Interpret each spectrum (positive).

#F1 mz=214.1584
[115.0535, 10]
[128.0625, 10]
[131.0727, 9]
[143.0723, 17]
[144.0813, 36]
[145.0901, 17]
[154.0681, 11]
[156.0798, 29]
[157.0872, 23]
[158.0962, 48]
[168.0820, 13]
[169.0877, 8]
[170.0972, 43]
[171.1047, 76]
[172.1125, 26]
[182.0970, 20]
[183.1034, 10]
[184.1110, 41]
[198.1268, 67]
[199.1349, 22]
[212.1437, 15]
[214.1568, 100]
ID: Tentative formulas, best first: C15H20N+ (score 0.87, explains 88%). Top candidate: [M+H]+ of C15H19N. Assuming C15H20N+: fragments: 198.1268 C14H16N+, 184.1110 C13H14N+, 172.1125 C12H14N+, 170.0972 C12H12N+, 158.0962 C11H12N+, 156.0798 C11H10N+, 144.0813 C10H10N+, 115.0535 C9H7+. Losses from the precursor: C3H6 to 172.1125, C4H8 to 158.0962. tR 233 s.

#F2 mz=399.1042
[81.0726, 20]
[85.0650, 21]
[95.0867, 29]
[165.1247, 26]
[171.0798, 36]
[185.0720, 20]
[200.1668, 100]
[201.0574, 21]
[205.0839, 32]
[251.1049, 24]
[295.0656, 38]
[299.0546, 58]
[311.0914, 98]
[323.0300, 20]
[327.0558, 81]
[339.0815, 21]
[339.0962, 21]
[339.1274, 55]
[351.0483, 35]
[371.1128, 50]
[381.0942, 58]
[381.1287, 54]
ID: Losses from the precursor: H2O to 381.0942, C2H4O2 to 339.0815. Low-mass fragments fit 95.0867 C7H11+. tR 241 s.

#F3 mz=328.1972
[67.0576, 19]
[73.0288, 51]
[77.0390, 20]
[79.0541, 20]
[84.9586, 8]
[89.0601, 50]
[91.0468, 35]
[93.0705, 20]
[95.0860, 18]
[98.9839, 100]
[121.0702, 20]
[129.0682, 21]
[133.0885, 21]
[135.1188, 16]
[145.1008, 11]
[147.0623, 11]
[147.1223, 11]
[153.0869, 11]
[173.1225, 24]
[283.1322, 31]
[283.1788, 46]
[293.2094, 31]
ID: Low-mass fragments fit 95.0860 C7H11+, 93.0705 C7H9+, 89.0601 C4H9O2+, 77.0390 C6H5+, 73.0288 C3H5O2+. tR 229 s.

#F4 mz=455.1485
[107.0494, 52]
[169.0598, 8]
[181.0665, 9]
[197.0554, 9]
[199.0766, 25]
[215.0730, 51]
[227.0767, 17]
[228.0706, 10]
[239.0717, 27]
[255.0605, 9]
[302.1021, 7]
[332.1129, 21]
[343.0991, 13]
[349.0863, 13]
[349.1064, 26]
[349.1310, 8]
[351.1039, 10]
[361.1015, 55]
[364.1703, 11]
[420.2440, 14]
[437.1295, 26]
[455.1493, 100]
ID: The ion is C28H23O6+. tR 236 s.

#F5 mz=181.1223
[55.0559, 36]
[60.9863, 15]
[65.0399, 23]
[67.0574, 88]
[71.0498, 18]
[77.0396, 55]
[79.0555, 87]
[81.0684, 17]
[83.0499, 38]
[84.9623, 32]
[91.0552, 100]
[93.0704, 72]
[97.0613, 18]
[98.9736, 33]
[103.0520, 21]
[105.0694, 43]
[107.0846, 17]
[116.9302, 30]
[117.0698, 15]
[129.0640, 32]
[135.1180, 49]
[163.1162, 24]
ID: C11H17O2+; most likely C11H16O2 as [M+H]+. No structure assigned. A better scan would help confirm this. Estimated probability 0.72. tR 223 s.
Peak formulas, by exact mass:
65.0399 = C5H5+
71.0498 = C4H7O+
77.0396 = C6H5+
79.0555 = C6H7+
83.0499 = C5H7O+ (loss of C6H10O)
91.0552 = C7H7+ (loss of C4H10O2)
93.0704 = C7H9+ (loss of C4H8O2)
105.0694 = C8H9+ (loss of C3H8O2)
107.0846 = C8H11+ (loss of C3H6O2)
117.0698 = C9H9+ (loss of C2H8O2)
135.1180 = C10H15+ (loss of CH2O2)

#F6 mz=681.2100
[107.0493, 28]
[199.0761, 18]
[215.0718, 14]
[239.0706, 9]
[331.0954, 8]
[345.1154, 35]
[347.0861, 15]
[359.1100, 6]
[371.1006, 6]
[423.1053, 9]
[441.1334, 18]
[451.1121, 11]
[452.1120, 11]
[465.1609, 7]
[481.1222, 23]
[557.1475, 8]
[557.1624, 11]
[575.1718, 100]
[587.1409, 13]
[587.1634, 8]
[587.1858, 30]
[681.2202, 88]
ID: C42H33O9+; most likely C42H32O9 as [M+H]+. No structure assigned. Likely class: 2-arylbenzofuran flavonoids. Estimated probability 0.73. tR 238 s.
Peak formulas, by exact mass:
107.0493 = C7H7O+
199.0761 = C13H11O2+
215.0718 = C13H11O3+
239.0706 = C15H11O3+
331.0954 = C21H15O4+
441.1334 = C27H21O6+
465.1609 = C37H21+
557.1624 = C35H25O7+
575.1718 = C35H27O8+
587.1858 = C40H27O5+ (loss of C2H6O4)
681.2202 = C42H33O9+ precursor
Chance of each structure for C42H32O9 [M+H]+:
0.20 Miyabenol C, Oc1ccc(C=Cc2cc(O)cc3c2C(c2cc(O)cc4c2C(c2cc(O)cc(O)c2)C(c2ccc(O)cc2)O4)C(c2ccc(O)cc2)O3)cc1
0.80 something else

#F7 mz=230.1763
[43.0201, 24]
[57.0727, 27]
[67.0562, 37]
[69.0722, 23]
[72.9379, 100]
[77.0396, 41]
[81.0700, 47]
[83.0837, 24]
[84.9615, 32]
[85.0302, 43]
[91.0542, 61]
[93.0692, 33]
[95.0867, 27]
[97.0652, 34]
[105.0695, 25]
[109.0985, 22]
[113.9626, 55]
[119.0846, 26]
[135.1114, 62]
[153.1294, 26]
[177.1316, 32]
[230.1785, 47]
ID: Tentative composition C12H24NO3+. Much of the strong signal is not assigned to this ion. tR 208 s.

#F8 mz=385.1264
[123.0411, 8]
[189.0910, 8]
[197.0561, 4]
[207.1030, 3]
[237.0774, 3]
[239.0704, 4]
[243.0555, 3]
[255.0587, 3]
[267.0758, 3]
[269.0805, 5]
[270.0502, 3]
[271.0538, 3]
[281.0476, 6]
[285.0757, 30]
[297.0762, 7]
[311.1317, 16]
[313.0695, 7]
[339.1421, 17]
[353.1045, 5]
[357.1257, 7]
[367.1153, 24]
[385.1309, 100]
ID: Losses from the precursor: H2O to 367.1153, C6H10O4 to 239.0704. tR 244 s.

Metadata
Source given for the study: unidentified soil organisms
Instrument: TripleTOF 5600
Study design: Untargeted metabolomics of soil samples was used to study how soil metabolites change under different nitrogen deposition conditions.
Method: positive mode, TripleTOF 5600
Material: soil
Study: Nitrogen deposition soil samples
Keywords: untargeted soil metabolomics
